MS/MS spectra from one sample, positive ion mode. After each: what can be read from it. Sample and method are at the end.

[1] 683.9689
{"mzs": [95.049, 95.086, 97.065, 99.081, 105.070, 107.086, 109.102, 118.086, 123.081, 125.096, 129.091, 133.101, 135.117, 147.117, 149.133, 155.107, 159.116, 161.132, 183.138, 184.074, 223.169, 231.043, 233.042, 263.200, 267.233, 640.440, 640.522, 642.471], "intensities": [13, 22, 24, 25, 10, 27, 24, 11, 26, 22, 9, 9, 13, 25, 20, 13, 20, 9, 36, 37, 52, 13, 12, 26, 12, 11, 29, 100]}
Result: Fragments with one fitting formula: 149.133 C11H17+, 135.117 C10H15+, 133.101 C10H13+, 129.091 C7H13O2+, 123.081 C8H11O+, 118.086 C5H12NO2+, 109.102 C8H13+, 107.086 C8H11+, 105.070 C8H9+, 99.081 C6H11O+, 97.065 C6H9O+, 95.086 C7H11+, 95.049 C6H7O+. No confident formula. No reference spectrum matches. Elutes at 891 s.

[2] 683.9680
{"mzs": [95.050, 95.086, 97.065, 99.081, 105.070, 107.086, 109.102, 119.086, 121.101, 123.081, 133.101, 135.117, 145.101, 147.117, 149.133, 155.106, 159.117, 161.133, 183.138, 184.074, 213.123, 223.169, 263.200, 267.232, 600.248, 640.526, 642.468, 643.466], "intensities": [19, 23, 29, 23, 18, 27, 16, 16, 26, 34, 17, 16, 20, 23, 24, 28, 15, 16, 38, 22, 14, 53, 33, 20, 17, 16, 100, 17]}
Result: Fragments with one fitting formula: 161.133 C12H17+, 159.117 C12H15+, 149.133 C11H17+, 147.117 C11H15+, 145.101 C11H13+, 135.117 C10H15+, 133.101 C10H13+, 123.081 C8H11O+, 121.101 C9H13+, 119.086 C9H11+, 109.102 C8H13+, 107.086 C8H11+, 105.070 C8H9+, 99.081 C6H11O+, 97.065 C6H9O+, 95.086 C7H11+, 95.050 C6H7O+. No confident formula. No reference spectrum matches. Elutes at 898 s.

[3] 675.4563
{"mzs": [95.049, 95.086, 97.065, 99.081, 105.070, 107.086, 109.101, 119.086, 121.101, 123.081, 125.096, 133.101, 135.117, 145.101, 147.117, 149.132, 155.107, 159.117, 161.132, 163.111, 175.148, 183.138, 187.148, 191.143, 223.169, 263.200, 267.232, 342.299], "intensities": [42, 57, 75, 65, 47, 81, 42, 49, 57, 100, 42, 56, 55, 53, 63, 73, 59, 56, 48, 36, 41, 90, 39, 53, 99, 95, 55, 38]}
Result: Fragments with one fitting formula: 145.101 C11H13+, 135.117 C10H15+, 133.101 C10H13+, 121.101 C9H13+, 119.086 C9H11+, 109.101 C8H13+, 107.086 C8H11+, 105.070 C8H9+, 99.081 C6H11O+, 97.065 C6H9O+, 95.086 C7H11+, 95.049 C6H7O+. No confident formula. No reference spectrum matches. Elutes at 897 s.

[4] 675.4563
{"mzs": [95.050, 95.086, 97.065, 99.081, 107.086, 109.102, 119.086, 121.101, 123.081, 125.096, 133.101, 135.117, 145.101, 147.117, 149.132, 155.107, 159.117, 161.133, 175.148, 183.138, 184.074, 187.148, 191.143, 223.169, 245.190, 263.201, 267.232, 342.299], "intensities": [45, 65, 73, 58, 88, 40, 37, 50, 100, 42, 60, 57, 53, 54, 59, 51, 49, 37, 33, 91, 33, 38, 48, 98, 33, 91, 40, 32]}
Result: Fragments with one fitting formula: 161.133 C12H17+, 147.117 C11H15+, 145.101 C11H13+, 135.117 C10H15+, 133.101 C10H13+, 121.101 C9H13+, 119.086 C9H11+, 109.102 C8H13+, 107.086 C8H11+, 99.081 C6H11O+, 97.065 C6H9O+, 95.086 C7H11+, 95.050 C6H7O+. No confident formula. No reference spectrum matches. Elutes at 897 s.

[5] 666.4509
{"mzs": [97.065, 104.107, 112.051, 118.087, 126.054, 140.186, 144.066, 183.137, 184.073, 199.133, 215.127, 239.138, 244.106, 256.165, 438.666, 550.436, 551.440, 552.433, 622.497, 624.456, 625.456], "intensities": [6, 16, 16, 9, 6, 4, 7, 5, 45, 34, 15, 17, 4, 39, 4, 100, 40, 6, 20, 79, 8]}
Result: Fragments with one fitting formula: 144.066 C6H10NO3+, 118.087 C5H12NO2+, 112.051 C4H6N3O+, 104.107 C5H14NO+, 97.065 C6H9O+. Possible markers: 104.107 (choline). No confident formula. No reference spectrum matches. Elutes at 898 s.

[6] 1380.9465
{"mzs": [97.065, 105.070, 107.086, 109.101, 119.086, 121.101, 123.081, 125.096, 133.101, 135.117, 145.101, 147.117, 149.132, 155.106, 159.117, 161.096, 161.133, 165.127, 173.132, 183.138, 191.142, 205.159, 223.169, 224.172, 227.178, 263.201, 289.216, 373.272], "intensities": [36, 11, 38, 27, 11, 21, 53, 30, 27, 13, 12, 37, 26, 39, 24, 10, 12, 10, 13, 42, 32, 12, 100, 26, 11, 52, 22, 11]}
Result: Tentatively hurghadolide A, COC1CC(C)OC(CCC(C)C(O)C(C)C2OC(=O)C=CC(C)=CCC(O)CC3C=CCC(CC(OC)C(C)C(O)CC(O)C(C)C(C(C)C(O)C(C)CCC4CC(OC)CC(C)O4)OC(=O)C(C)=CCC(O)CC4C=CCC(CC(OC)C(C)C(O)CC(O)C2C)O4)O3)C1 or a related isomer (C76H130O20, [M+NH4]+). Elutes at 896 s.
Peaks: 97.065 C6H9O+ | 105.070 C8H9+ | 107.086 C8H11+ | 109.101 C8H13+ | 119.086 C9H11+ | 121.101 C9H13+ | 123.081 C8H11O+ | 125.096 C8H13O+ | 133.101 C10H13+ | 135.117 C10H15+ | 145.101 C11H13+ | 147.117 C11H15+ | 149.132 C11H17+ | 155.106 C9H15O2+ | 159.117 C12H15+ | 161.096 C11H13O+ | 161.133 C12H17+ | 165.127 C11H17O+ | 173.132 C13H17+ | 183.138 C11H19O2+ | 205.159 C14H21O+ | 223.169 C14H23O2+ | 263.201 C17H27O2+ | 289.216 C19H29O2+

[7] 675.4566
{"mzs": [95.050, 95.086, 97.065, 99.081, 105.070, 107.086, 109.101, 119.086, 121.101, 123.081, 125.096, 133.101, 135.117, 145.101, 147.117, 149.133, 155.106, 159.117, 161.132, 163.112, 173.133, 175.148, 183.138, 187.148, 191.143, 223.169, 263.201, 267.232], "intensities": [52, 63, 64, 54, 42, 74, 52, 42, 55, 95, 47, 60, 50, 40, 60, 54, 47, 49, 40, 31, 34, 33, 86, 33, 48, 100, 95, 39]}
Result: Fragments with one fitting formula: 173.133 C13H17+, 149.133 C11H17+, 147.117 C11H15+, 145.101 C11H13+, 135.117 C10H15+, 133.101 C10H13+, 121.101 C9H13+, 119.086 C9H11+, 109.101 C8H13+, 107.086 C8H11+, 105.070 C8H9+, 99.081 C6H11O+, 97.065 C6H9O+, 95.086 C7H11+, 95.050 C6H7O+. No confident formula. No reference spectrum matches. Elutes at 900 s.

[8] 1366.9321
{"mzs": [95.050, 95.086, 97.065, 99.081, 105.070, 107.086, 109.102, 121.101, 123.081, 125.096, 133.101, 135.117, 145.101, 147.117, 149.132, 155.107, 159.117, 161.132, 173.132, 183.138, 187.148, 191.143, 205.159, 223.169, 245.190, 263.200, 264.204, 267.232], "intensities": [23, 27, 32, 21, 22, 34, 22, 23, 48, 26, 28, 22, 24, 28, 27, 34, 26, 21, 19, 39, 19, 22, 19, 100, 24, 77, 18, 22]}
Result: Fragments with one fitting formula: 173.132 C13H17+, 161.132 C12H17+, 159.117 C12H15+, 149.132 C11H17+, 147.117 C11H15+, 145.101 C11H13+, 135.117 C10H15+, 133.101 C10H13+, 121.101 C9H13+, 109.102 C8H13+, 107.086 C8H11+, 105.070 C8H9+, 99.081 C6H11O+, 97.065 C6H9O+, 95.086 C7H11+, 95.050 C6H7O+. No confident formula. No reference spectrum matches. Elutes at 897 s.

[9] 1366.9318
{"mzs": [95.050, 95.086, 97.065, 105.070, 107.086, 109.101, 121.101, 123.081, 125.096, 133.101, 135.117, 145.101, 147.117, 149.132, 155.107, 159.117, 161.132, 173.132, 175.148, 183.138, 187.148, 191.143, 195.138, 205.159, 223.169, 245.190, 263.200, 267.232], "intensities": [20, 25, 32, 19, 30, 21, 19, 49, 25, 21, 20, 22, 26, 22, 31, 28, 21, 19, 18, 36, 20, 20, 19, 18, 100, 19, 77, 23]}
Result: Fragments with one fitting formula: 149.132 C11H17+, 135.117 C10H15+, 133.101 C10H13+, 121.101 C9H13+, 109.101 C8H13+, 107.086 C8H11+, 105.070 C8H9+, 97.065 C6H9O+, 95.086 C7H11+, 95.050 C6H7O+. No confident formula. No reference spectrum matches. Elutes at 899 s.

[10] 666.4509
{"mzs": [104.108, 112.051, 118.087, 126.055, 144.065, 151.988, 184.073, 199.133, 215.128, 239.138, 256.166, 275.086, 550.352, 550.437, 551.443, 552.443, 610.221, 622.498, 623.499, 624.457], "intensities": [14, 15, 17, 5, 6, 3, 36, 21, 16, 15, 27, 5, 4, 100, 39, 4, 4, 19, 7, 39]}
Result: Fragments with one fitting formula: 118.087 C5H12NO2+, 112.051 C4H6N3O+, 104.108 C5H14NO+. No confident formula. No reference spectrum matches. Elutes at 898 s.

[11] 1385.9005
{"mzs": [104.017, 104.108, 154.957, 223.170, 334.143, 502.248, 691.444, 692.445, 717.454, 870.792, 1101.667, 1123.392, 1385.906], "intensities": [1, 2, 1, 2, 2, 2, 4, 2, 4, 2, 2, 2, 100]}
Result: Ion formula probably C76H130NaO20+. Another ion of the same compound would help confirm this. Elutes at 896 s.

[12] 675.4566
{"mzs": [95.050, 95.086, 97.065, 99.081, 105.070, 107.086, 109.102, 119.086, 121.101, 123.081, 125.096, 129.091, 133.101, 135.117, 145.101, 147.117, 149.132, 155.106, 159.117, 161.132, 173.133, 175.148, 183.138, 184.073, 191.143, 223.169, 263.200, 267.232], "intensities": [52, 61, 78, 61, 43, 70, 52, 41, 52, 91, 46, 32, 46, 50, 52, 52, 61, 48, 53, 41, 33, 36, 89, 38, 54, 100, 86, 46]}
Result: Fragments with one fitting formula: 173.133 C13H17+, 149.132 C11H17+, 147.117 C11H15+, 145.101 C11H13+, 135.117 C10H15+, 133.101 C10H13+, 121.101 C9H13+, 119.086 C9H11+, 109.102 C8H13+, 107.086 C8H11+, 105.070 C8H9+, 99.081 C6H11O+, 97.065 C6H9O+, 95.086 C7H11+, 95.050 C6H7O+. No confident formula. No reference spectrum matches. Elutes at 897 s.

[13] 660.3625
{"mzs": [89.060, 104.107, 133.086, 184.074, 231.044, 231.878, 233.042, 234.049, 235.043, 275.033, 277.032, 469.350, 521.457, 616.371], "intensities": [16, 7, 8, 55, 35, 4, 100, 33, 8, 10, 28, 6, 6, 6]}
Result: Fragments with one fitting formula: 133.086 C6H13O3+, 104.107 C5H14NO+, 89.060 C4H9O2+. Possible markers: 89.060 (polyethylene glycol unit). No confident formula. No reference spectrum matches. Elutes at 893 s.

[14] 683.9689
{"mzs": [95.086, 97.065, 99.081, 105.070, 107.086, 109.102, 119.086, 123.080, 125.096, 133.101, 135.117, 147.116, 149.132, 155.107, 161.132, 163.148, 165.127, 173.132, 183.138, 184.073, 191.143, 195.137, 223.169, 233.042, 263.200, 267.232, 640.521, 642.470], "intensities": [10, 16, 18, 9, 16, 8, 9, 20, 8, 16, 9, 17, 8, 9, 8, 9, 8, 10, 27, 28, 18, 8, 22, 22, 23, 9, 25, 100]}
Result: Fragments with one fitting formula: 163.148 C12H19+, 135.117 C10H15+, 133.101 C10H13+, 119.086 C9H11+, 109.102 C8H13+, 107.086 C8H11+, 105.070 C8H9+, 99.081 C6H11O+, 97.065 C6H9O+, 95.086 C7H11+. No confident formula. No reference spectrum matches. Elutes at 891 s.

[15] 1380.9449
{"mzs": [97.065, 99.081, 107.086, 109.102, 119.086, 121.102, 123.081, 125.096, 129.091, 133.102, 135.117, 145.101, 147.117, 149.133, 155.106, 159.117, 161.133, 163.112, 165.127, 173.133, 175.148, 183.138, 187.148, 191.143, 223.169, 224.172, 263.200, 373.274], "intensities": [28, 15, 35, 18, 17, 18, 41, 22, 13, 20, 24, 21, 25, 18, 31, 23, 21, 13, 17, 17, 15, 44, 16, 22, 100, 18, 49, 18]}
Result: Ion formula probably C76H134NO20+. Elutes at 899 s.
Peaks: 97.065 C6H9O+ | 99.081 C6H11O+ | 107.086 C8H11+ | 109.102 C8H13+ | 119.086 C9H11+ | 121.102 C9H13+ | 123.081 C8H11O+ | 125.096 C8H13O+ | 129.091 C7H13O2+ | 133.102 C10H13+ | 135.117 C10H15+ | 147.117 C11H15+ | 149.133 C11H17+ | 159.117 C12H15+ | 161.133 C12H17+ | 163.112 C11H15O+ | 165.127 C11H17O+ | 173.133 C13H17+ | 175.148 C13H19+ | 183.138 C11H19O2+ | 191.143 C13H19O+ | 373.274 C24H37O3+

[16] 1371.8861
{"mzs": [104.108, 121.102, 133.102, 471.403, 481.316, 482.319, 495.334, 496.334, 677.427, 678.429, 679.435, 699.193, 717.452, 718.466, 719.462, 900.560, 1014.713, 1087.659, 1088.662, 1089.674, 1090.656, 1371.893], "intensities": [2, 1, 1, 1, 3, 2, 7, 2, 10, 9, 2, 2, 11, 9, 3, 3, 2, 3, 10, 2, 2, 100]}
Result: Fragments with one fitting formula: 133.102 C10H13+, 121.102 C9H13+, 104.108 C5H14NO+. No confident formula. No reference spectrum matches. Elutes at 891 s.

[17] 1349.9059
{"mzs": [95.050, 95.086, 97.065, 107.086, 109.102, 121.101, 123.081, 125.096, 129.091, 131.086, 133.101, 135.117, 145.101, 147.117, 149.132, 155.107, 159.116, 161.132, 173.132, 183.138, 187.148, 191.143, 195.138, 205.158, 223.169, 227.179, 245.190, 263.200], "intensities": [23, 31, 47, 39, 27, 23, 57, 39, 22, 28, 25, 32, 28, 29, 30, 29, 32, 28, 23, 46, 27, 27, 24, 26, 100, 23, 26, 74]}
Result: Fragments with one fitting formula: 173.132 C13H17+, 149.132 C11H17+, 147.117 C11H15+, 145.101 C11H13+, 135.117 C10H15+, 133.101 C10H13+, 131.086 C10H11+, 121.101 C9H13+, 109.102 C8H13+, 107.086 C8H11+, 97.065 C6H9O+, 95.086 C7H11+, 95.050 C6H7O+. No confident formula. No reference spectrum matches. Elutes at 899 s.

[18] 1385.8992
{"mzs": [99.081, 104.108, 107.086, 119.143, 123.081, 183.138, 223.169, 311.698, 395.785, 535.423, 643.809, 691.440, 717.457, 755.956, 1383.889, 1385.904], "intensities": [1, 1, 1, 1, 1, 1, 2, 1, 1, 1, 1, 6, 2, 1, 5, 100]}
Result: Ion formula probably C76H130NaO20+. Another ion of the same compound would help confirm this. Elutes at 900 s.

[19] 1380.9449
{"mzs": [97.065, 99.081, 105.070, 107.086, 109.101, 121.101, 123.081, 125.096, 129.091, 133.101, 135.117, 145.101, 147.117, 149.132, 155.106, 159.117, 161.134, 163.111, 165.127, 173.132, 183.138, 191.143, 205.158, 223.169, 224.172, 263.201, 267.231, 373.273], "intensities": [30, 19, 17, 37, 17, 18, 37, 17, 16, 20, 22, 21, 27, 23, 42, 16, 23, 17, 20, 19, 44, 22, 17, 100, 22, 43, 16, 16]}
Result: Ion formula probably C76H134NO20+. Elutes at 899 s.
Peaks: 97.065 C6H9O+ | 99.081 C6H11O+ | 105.070 C8H9+ | 107.086 C8H11+ | 109.101 C8H13+ | 121.101 C9H13+ | 123.081 C8H11O+ | 125.096 C8H13O+ | 129.091 C7H13O2+ | 133.101 C10H13+ | 135.117 C10H15+ | 145.101 C11H13+ | 147.117 C11H15+ | 149.132 C11H17+ | 155.106 C9H15O2+ | 159.117 C12H15+ | 161.134 C12H17+ | 163.111 C11H15O+ | 165.127 C11H17O+ | 183.138 C11H19O2+ | 191.143 C13H19O+ | 263.201 C17H27O2+

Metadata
Sample origin: Theonella swinhoei
MS platform: Q Exactive
Preparation in this study: Sponge extracts analysed by LC-MS on a Q Exactive; extraction phases and collision energy settings varied between runs.
Material: sponge tissue
Data set: Theonella swinhoei (white chemotype)
Repository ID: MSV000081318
